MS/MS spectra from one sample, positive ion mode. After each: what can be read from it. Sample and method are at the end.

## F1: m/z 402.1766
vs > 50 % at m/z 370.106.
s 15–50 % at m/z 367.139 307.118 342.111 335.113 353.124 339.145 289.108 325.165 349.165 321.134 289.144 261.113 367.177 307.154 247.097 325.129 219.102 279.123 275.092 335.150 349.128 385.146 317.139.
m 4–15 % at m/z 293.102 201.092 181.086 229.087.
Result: Unknown. Elutes at 5.7 min.

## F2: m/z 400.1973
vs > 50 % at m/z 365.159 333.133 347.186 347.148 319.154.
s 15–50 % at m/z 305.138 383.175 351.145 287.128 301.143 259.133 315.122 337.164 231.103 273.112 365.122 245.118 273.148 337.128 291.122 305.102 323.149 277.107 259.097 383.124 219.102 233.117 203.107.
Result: Not annotated. Elutes at 5.7 min.

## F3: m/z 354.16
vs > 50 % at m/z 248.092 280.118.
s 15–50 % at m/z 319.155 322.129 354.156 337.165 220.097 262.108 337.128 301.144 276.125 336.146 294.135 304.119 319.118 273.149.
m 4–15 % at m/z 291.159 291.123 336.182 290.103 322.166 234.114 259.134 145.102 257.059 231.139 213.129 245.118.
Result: Likely calcium adduct ion: CaC16H28NO5+. Elutes at 5.7 min.

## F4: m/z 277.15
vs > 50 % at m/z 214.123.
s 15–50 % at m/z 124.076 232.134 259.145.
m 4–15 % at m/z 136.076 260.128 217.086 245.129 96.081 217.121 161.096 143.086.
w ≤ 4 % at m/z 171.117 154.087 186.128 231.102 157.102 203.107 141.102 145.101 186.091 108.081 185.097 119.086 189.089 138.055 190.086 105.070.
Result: Unknown. Elutes at 5.7 min.

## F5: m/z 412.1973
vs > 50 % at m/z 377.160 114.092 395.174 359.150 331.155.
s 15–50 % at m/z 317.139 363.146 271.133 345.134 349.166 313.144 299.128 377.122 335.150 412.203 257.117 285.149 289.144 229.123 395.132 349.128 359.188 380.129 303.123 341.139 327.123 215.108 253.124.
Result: By mass alone: 114.092 C6H12NO+. Elutes at 5.7 min.

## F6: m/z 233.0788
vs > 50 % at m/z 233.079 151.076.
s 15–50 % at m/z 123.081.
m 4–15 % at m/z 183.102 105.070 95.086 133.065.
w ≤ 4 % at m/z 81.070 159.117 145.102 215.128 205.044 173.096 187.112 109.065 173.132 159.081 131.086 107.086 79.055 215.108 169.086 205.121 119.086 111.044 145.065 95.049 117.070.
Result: By mass alone: 151.076 C9H11O2+, 123.081 C8H11O+, 105.070 C8H9+, 95.086 C7H11+. Elutes at 5.7 min.

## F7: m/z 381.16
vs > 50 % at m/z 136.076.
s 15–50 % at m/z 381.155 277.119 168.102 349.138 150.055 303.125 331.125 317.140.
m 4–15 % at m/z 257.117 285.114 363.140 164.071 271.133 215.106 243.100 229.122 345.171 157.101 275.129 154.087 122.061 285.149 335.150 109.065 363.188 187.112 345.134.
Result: Likely calcium adduct ion: CaC15H32NO5Cl+. Elutes at 5.7 min.

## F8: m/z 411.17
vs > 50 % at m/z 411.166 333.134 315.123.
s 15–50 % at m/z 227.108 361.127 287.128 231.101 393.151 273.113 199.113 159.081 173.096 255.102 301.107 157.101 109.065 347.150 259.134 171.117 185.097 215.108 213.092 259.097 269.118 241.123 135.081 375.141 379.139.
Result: Likely calcium adduct ion: CaC16H34NO6Cl+. Elutes at 5.8 min.

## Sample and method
Source given for the study: environmental samples
Acquired on: Q Exactive
Study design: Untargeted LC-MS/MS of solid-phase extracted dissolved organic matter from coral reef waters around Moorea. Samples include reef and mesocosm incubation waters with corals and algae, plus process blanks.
Extract: solid-phase extraction (PPL)
Setting: coral reef, Moorea
Material: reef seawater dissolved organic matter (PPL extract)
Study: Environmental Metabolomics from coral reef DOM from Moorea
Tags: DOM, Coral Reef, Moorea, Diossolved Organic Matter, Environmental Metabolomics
